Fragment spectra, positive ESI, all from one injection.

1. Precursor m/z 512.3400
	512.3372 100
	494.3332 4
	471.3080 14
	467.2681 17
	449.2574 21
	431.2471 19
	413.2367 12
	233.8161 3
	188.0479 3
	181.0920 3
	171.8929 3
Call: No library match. Candidate ion formulas, none certain: C28H50NO5S+, score 0.28. Retention time: 5.2 min.

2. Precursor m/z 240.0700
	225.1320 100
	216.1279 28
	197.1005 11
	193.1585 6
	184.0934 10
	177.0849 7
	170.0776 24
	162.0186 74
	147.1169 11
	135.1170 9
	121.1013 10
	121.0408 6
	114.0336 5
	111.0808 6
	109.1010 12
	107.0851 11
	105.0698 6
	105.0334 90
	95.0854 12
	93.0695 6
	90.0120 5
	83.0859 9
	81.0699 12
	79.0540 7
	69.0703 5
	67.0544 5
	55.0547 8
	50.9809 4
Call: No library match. No confident formula. Small ions: 121.1013 C9H13+, 111.0808 C7H11O+, 109.1010 C8H13+, 107.0851 C8H11+, 105.0698 C8H9+, 95.0854 C7H11+, 93.0695 C7H9+, 83.0859 C6H11+, 81.0699 C6H9+, 79.0540 C6H7+, 69.0703 C5H9+, 67.0544 C5H7+, 55.0547 C4H7+. Retention time: 5.2 min.

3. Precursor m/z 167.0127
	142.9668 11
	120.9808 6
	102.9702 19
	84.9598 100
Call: Reads as inorganic or metal-containing ion. Retention time: 5.3 min.

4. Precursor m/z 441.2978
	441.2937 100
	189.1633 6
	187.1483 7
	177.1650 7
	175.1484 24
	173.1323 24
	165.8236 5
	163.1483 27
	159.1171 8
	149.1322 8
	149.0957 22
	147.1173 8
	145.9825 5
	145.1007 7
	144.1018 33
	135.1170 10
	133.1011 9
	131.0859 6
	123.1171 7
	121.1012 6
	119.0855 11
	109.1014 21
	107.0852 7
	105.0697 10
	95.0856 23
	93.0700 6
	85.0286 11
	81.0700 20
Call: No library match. No confident formula. Small ions: 173.1323 C13H17+, 163.1483 C12H19+, 159.1171 C12H15+, 149.1322 C11H17+, 147.1173 C11H15+, 145.1007 C11H13+, 144.1018 C7H14NO2+, 135.1170 C10H15+, 133.1011 C10H13+, 131.0859 C10H11+, 123.1171 C9H15+, 121.1012 C9H13+, 119.0855 C9H11+, 109.1014 C8H13+, 107.0852 C8H11+, 105.0697 C8H9+, 95.0856 C7H11+, 93.0700 C7H9+, 85.0286 C4H5O2+, 81.0700 C6H9+. Retention time: 5.3 min.

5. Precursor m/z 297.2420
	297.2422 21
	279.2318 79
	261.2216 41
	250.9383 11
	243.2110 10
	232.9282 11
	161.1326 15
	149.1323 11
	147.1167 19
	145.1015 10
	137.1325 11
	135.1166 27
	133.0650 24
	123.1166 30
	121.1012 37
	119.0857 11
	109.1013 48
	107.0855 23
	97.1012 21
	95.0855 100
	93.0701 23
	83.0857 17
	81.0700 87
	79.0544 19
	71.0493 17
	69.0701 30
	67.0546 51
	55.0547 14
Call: Tentatively the lipid FA 18:1;O2 (C18H34O4, [M+H-H2O]+). Retention time: 5.3 min.
Peaks: 55.0547 C4H7+; 67.0546 C5H7+; 69.0701 C5H9+; 71.0493 C4H7O+; 79.0544 C6H7+; 81.0700 C6H9+; 83.0857 C6H11+; 93.0701 C7H9+; 95.0855 C7H11+; 97.1012 C7H13+; 107.0855 C8H11+; 109.1013 C8H13+; 119.0857 C9H11+; 121.1012 C9H13+; 123.1166 C9H15+; 133.0650 C9H9O+; 135.1166 C10H15+; 137.1325 C10H17+; 145.1015 C11H13+; 147.1167 C11H15+; 149.1323 C11H17+; 161.1326 C12H17+; 243.2110 C18H27+ (3 H2O lost); 261.2216 C18H29O+ (2 H2O lost); 279.2318 C18H31O2+ (H2O lost); 297.2422 C18H33O3+ precursor

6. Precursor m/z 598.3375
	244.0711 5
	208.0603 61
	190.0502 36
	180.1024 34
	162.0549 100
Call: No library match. Candidate ion formulas, none certain: C34H48NO8+, score 0.68. Under C34H48NO8+: fragments: 208.0603 C10H10NO4+, 190.0502 C10H8NO3+, 180.1024 C10H14NO2+, 162.0549 C9H8NO2+. Retention time: 5.3 min.

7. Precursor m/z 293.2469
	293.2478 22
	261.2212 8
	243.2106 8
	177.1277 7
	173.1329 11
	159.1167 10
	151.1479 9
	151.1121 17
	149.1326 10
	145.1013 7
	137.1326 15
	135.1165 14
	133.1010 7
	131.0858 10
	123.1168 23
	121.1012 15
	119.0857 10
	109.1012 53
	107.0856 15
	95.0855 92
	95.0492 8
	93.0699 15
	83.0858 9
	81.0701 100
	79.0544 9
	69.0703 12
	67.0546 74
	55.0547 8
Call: Tentatively the lipid FA 18:3 methyl ester (C19H32O2, [M+H]+). Retention time: 5.4 min.
Peaks: 55.0547 C4H7+; 67.0546 C5H7+; 69.0703 C5H9+; 79.0544 C6H7+; 81.0701 C6H9+; 83.0858 C6H11+; 93.0699 C7H9+; 95.0492 C6H7O+; 95.0855 C7H11+; 107.0856 C8H11+; 109.1012 C8H13+; 119.0857 C9H11+; 121.1012 C9H13+; 123.1168 C9H15+; 131.0858 C10H11+; 133.1010 C10H13+; 135.1165 C10H15+; 137.1326 C10H17+; 145.1013 C11H13+; 149.1326 C11H17+; 151.1121 C10H15O+; 151.1479 C11H19+; 159.1167 C12H15+; 177.1277 C12H17O+; 243.2106 C18H27+ (CH6O2 lost); 261.2212 C18H29O+ (CH4O lost); 293.2478 C19H33O2+ precursor

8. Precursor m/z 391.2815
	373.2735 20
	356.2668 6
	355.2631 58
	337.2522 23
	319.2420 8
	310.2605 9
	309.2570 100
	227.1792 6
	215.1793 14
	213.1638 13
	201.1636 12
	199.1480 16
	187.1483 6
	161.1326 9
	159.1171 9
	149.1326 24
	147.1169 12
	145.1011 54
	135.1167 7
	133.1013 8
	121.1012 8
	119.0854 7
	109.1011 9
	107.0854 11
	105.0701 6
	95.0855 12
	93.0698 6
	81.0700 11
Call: Tentatively 12-Ketolithocholic acid, CC(CCC(=O)O)C1CCC2C3CCC4CC(O)CCC4(C)C3CC(=O)C12C (C24H38O4, [M+H]+). Class: Steroids and steroid derivatives. Retention time: 5.4 min.
Candidates for C24H38O4 [M+H]+, with the chance of each: 12-Ketolithocholic acid, CC(CCC(=O)O)C1CCC2C3CCC4CC(O)CCC4(C)C3CC(=O)C12C: 56%; CC(CC(O)C(=O)O)C1CCC2C3CCC4CCCCC4(C)C3CC(=O)C12C: 5%; 7beta-Hydroxy-12-oxo-5beta-cholan-24-oic Acid, CC(CCC(=O)O)C1CCC2C3C(O)CC4CCCCC4(C)C3CC(=O)C12C: 4%; something else: 35%
Peaks: 81.0700 C6H9+; 93.0698 C7H9+; 95.0855 C7H11+; 105.0701 C8H9+; 107.0854 C8H11+; 109.1011 C8H13+; 119.0854 C9H11+; 121.1012 C9H13+; 133.1013 C10H13+; 135.1167 C10H15+; 145.1011 C11H13+; 147.1169 C11H15+; 149.1326 C11H17+; 159.1171 C12H15+; 161.1326 C12H17+; 187.1483 C14H19+; 199.1480 C15H19+; 201.1636 C15H21+; 213.1638 C16H21+; 215.1793 C16H23+; 227.1792 C17H23+; 309.2570 C23H33+ (CH6O4 lost); 319.2420 C24H31+ (H8O4 lost); 337.2522 C24H33O+ (3 H2O lost); 355.2631 C24H35O2+ (2 H2O lost); 373.2735 C24H37O3+ (H2O lost)

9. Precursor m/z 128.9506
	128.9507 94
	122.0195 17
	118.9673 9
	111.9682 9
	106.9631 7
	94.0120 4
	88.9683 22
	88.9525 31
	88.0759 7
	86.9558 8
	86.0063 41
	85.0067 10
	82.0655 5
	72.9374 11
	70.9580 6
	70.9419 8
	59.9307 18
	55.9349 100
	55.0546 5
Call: Reads as inorganic or metal-containing ion. Retention time: 5.4 min.

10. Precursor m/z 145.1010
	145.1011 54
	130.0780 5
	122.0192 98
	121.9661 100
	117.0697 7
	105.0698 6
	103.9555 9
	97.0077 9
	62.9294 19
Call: Best ion formula, uncertain: C11H13+. May be an in-source fragment. Much of the strong signal is not assigned to this ion. Retention time: 5.4 min.

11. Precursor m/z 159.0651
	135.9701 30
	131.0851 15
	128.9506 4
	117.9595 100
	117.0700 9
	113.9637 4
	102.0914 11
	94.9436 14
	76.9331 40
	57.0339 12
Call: Reads as inorganic or metal-containing ion. A better scan would help confirm this. Retention time: 5.5 min.

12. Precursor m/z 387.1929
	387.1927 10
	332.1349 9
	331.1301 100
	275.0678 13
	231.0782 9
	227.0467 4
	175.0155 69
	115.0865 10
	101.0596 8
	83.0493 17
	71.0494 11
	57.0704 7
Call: Best ion formula, uncertain: C21H27N2O5+. Retention time: 5.5 min.
Peaks: 57.0704 C4H9+; 71.0494 C4H7O+; 83.0493 C5H7O+; 101.0596 C5H9O2+; 115.0865 C5H11N2O+; 331.1301 C17H19N2O5+ (C4H8 lost); 387.1927 C21H27N2O5+ precursor

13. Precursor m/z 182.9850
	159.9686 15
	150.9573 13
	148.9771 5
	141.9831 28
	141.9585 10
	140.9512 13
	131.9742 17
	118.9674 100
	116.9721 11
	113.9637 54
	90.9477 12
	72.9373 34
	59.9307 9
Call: Reads as inorganic or metal-containing ion. Retention time: 5.5 min.

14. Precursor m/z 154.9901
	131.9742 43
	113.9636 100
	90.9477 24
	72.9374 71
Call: Reads as inorganic or metal-containing ion. Retention time: 5.5 min.

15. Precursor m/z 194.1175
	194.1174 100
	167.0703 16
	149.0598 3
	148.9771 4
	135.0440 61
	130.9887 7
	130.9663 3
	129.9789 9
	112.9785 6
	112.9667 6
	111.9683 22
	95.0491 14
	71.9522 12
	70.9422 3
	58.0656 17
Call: C11H16NO2+; most likely C11H16NO2 as [M]+. No structure assigned. Retention time: 5.5 min.
Candidates for C11H16NO2 [M]+, with the chance of each: (4-carboxyphenyl)methyl-trimethylazanium, C[N+](C)(C)Cc1ccc(C(=O)O)cc1: 48%; (3-carboxyphenyl)methyl-trimethylazanium, C[N+](C)(C)Cc1cccc(C(=O)O)c1: 3%; something else: 49%
Peaks: 58.0656 C3H8N+; 95.0491 C6H7O+ (C5H9NO lost); 135.0440 C8H7O2+ (C3H9N lost); 149.0598 C9H9O2+ (C2H7N lost); 194.1174 C11H16NO2+ precursor

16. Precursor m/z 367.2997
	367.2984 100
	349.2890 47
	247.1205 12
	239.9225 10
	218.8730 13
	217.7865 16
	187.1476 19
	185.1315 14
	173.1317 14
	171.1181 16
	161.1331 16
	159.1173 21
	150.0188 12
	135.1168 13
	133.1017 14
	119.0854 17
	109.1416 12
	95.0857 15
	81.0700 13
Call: Best ion formula, uncertain: C26H39O+. Retention time: 5.5 min.
Candidates for C26H38O [M+H]+, with the chance of each: C=C1C=CC(=C2CCC3C4CCC5CC(O)CCC5(C)C4CCC23C)CC1: 10%; something else: 90%
Peaks: 81.0700 C6H9+; 95.0857 C7H11+; 119.0854 C9H11+; 133.1017 C10H13+; 135.1168 C10H15+; 159.1173 C12H15+; 161.1331 C12H17+; 173.1317 C13H17+; 185.1315 C14H17+; 187.1476 C14H19+; 349.2890 C26H37+ (H2O lost); 367.2984 C26H39O+ precursor

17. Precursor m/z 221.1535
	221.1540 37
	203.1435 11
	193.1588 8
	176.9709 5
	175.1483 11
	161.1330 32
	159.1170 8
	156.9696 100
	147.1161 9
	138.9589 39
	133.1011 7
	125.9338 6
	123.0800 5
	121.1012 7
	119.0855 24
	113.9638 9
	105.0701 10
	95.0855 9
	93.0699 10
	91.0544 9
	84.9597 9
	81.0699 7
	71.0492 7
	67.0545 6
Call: C14H21O2+; most likely C14H20O2 as [M+H]+. No structure assigned. Much of the strong signal is not assigned to this ion. Retention time: 5.6 min.

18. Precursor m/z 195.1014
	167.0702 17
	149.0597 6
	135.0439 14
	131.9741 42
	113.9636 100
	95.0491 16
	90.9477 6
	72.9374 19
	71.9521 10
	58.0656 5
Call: C11H15O3+; most likely C11H14O3 as [M+H]+. No structure assigned. Much of the strong signal is not assigned to this ion. Retention time: 5.6 min.

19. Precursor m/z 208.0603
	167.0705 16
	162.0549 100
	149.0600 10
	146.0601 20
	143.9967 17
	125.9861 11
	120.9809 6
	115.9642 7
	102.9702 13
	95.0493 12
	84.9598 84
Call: C10H10NO4+; most likely C10H9NO4 as [M+H]+. No structure assigned. Much of the strong signal is not assigned to this ion. Retention time: 5.6 min.

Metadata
Organism: Mus musculus
Acquired on: Q Exactive
Run details: sleep: ad libitum; extract: methanol-water (1:1); time: surgery; latitude and longitude as deposited: 42.06 N, 87.67 W; strain: C57BL/6N; treatment: MV; method: C18 reverse phase, positive mode, Q Exactive; material: stool
Project: ONR Primary - Stool
Repository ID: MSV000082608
